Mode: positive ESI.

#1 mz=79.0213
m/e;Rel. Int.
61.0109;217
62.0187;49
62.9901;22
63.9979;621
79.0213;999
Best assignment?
Best structure, with high confidence: Dimethyl sulfoxide, C[S+](C)[O-] (C2H6OS, [M+H]+). Retention 17.4 min.
Assigned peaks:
61.0109: C2H5S+
79.0213: C2H7OS+ (precursor)
Candidates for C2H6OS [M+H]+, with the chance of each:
Dimethyl sulfoxide, C[S+](C)[O-] 90%
none of these 10%

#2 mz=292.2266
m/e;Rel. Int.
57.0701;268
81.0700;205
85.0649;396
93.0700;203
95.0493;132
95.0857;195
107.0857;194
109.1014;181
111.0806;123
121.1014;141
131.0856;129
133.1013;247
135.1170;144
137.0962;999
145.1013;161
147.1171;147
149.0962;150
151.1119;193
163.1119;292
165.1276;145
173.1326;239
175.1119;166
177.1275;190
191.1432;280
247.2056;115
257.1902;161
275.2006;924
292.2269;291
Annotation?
Best ion formula, uncertain: C18H30NO2+. Retention 17.3 min.
Assigned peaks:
57.0701: C4H9+
81.0700: C6H9+
85.0649: C5H9O+
93.0700: C7H9+
95.0493: C6H7O+
95.0857: C7H11+
107.0857: C8H11+
109.1014: C8H13+
111.0806: C7H11O+
121.1014: C9H13+
131.0856: C10H11+
133.1013: C10H13+
135.1170: C10H15+
137.0962: C9H13O+
145.1013: C11H13+
147.1171: C11H15+
149.0962: C10H13O+
151.1119: C10H15O+
163.1119: C11H15O+
165.1276: C11H17O+
173.1326: C13H17+
175.1119: C12H15O+
177.1275: C12H17O+
191.1432: C13H19O+
247.2056: C17H27O+
257.1902: C18H25O+
275.2006: C18H27O2+
292.2269: C18H30NO2+ (precursor)

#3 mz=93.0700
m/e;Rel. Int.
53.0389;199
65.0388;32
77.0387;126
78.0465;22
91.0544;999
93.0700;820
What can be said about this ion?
The ion is C7H9+. Retention 17.4 min.

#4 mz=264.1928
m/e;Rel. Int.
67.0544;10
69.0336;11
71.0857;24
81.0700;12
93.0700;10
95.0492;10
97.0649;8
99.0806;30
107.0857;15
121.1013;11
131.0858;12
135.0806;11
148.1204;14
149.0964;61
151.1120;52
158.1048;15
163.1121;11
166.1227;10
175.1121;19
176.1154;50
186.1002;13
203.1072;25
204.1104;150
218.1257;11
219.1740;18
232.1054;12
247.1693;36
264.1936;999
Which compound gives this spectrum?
By mass alone: 99.0806 C6H11O+, 97.0649 C6H9O+, 81.0700 C6H9+, 71.0857 C5H11+, 69.0336 C4H5O+, 67.0544 C5H7+. Formula candidates: C11H26N3O4+ (74% of fragment height). Retention 17.3 min.

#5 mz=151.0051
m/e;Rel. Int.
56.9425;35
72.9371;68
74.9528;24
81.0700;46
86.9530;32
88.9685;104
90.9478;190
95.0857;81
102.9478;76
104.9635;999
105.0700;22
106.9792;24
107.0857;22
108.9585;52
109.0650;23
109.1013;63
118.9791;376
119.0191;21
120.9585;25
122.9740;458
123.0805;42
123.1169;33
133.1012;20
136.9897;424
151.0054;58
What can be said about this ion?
Reads as inorganic or metal-containing ion. Retention 17.3 min.

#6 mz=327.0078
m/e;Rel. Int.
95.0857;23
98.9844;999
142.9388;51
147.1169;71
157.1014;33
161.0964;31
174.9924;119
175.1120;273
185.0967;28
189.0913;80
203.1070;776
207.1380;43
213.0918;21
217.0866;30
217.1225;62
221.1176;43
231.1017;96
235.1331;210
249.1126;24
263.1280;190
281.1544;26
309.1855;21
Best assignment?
C9H19Cl3O4P+; most likely C9H18Cl3O4P as [M+H]+. No structure assigned. Retention 17.4 min.

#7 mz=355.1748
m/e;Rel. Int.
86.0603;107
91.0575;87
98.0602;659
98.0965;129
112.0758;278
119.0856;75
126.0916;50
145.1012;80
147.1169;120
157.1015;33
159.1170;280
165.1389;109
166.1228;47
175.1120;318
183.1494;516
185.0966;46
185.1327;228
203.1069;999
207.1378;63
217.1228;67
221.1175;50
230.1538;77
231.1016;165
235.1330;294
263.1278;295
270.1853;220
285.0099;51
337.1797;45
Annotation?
Neutral losses: C6H12O6 to 175.1120. By mass alone: 165.1389 C10H17N2+, 159.1170 C12H15+, 147.1169 C11H15+, 145.1012 C11H13+, 126.0916 C7H12NO+, 119.0856 C9H11+, 112.0758 C6H10NO+, 98.0965 C6H12N+, 98.0602 C5H8NO+, 86.0603 C4H8NO+. Retention 17.3 min.

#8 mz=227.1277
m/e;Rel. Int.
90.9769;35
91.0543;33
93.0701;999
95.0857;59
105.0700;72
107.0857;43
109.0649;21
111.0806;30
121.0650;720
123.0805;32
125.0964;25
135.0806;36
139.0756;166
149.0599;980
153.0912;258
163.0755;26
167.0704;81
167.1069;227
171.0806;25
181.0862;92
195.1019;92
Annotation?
C12H19O4+; most likely C12H18O4 as [M+H]+. No structure assigned. Retention 17.4 min.
Assigned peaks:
93.0701: C7H9+
95.0857: C7H11+
105.0700: C8H9+
107.0857: C8H11+
121.0650: C8H9O+
139.0756: C8H11O2+
149.0599: C9H9O2+
153.0912: C9H13O2+
167.0704: C9H11O3+
167.1069: C10H15O2+
181.0862: C10H13O3+
195.1019: C11H15O3+

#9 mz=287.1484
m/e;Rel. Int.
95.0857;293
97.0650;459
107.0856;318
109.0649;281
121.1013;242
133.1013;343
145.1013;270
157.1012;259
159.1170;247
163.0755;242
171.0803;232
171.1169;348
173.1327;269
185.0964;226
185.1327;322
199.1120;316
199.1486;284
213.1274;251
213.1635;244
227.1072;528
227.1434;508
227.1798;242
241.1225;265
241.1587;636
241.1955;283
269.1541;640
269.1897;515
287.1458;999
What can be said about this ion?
Best ion formula, uncertain: C14H23O6+. Another ion of the same compound would help confirm this. Retention 17.3 min.

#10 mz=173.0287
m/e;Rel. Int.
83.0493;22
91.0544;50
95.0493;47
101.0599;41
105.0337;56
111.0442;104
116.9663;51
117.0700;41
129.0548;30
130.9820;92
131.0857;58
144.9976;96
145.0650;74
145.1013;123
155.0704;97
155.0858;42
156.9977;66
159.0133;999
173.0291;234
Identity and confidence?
By mass alone: 111.0442 C6H7O2+, 91.0544 C7H7+. Retention 17.3 min.

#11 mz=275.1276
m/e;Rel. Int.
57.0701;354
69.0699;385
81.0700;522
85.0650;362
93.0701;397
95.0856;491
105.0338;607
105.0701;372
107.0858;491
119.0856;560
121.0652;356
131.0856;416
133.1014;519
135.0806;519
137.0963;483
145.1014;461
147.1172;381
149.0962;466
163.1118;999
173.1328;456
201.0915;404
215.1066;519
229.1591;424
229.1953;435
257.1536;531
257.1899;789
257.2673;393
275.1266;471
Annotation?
Best ion formula, uncertain: C16H19O4+. This scan alone may not settle the call. Retention 17.3 min.
Assigned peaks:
57.0701: C4H9+
69.0699: C5H9+
81.0700: C6H9+
85.0650: C5H9O+
93.0701: C7H9+
95.0856: C7H11+
105.0338: C7H5O+
105.0701: C8H9+
107.0858: C8H11+
119.0856: C9H11+
121.0652: C8H9O+
131.0856: C10H11+
133.1014: C10H13+
135.0806: C9H11O+
137.0963: C9H13O+
145.1014: C11H13+
147.1172: C11H15+
149.0962: C10H13O+
163.1118: C11H15O+
173.1328: C13H17+
201.0915: C13H13O2+
215.1066: C14H15O2+
275.1266: C16H19O4+ (precursor)

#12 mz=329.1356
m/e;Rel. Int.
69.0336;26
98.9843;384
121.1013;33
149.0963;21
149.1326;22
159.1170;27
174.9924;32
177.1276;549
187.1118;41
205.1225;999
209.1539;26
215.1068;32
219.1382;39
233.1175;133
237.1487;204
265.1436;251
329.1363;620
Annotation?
Formula candidates: C17H22NaO5+ (92% of fragment height). Retention 17.4 min.

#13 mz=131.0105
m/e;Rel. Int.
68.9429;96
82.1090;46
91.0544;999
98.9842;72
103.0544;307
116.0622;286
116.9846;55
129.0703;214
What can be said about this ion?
Reads as inorganic or metal-containing ion. This scan alone may not settle the call. Retention 17.4 min.

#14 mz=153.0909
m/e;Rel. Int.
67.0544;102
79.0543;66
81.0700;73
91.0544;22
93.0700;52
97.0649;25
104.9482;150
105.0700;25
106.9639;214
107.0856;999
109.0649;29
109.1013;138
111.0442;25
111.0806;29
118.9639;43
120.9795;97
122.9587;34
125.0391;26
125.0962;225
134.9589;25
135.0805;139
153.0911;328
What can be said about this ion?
The ion is C9H13O2+. This scan alone may not settle the call. Retention 17.3 min.
Assigned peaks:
67.0544: C5H7+
79.0543: C6H7+
81.0700: C6H9+
93.0700: C7H9+
107.0856: C8H11+
109.1013: C8H13+
125.0962: C8H13O+
135.0805: C9H11O+
153.0911: C9H13O2+ (precursor)

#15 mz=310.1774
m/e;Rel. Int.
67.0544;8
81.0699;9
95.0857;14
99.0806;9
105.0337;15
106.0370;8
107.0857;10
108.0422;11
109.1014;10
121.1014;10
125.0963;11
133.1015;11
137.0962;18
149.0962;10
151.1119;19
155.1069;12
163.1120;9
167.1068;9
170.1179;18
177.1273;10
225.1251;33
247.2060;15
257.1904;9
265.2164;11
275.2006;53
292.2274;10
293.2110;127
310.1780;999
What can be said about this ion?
By mass alone: 170.1179 C9H16NO2+, 163.1120 C11H15O+, 155.1069 C9H15O2+, 151.1119 C10H15O+, 149.0962 C10H13O+, 137.0962 C9H13O+, 133.1015 C10H13+, 125.0963 C8H13O+, 121.1014 C9H13+, 109.1014 C8H13+, 107.0857 C8H11+, 99.0806 C6H11O+, 95.0857 C7H11+, 81.0699 C6H9+, 67.0544 C5H7+. Retention 17.5 min.

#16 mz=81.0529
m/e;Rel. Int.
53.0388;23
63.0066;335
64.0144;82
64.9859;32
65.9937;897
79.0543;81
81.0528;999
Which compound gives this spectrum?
Best ion formula, uncertain: C5H6N+. What was isolated is the M+1 isotope of that ion. Retention 17.3 min.

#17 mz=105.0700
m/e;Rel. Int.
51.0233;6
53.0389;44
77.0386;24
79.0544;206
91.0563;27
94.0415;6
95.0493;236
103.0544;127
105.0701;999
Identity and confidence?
The ion is C8H9+. Retention 17.4 min.

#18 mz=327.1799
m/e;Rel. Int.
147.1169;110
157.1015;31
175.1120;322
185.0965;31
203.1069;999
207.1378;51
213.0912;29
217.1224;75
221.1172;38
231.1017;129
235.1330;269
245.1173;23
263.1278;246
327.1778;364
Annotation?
C17H27O6+; most likely C17H26O6 as [M+H]+. No structure assigned. Retention 17.3 min.
Assigned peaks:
147.1169: C11H15+
175.1120: C12H15O+
207.1378: C13H19O2+
217.1224: C14H17O2+
231.1017: C14H15O3+
235.1330: C14H19O3+
263.1278: C15H19O4+
327.1778: C17H27O6+ (precursor)

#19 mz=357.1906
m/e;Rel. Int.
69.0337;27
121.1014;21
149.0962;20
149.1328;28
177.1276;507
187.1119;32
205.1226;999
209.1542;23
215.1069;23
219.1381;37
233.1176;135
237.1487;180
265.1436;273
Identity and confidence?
C18H29O7+; most likely C18H28O7 as [M+H]+. No structure assigned. Retention 17.4 min.
Assigned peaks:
177.1276: C12H17O+
205.1226: C13H17O2+
237.1487: C14H21O3+
265.1436: C15H21O4+

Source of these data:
Acquired on: Q Exactive HF
Study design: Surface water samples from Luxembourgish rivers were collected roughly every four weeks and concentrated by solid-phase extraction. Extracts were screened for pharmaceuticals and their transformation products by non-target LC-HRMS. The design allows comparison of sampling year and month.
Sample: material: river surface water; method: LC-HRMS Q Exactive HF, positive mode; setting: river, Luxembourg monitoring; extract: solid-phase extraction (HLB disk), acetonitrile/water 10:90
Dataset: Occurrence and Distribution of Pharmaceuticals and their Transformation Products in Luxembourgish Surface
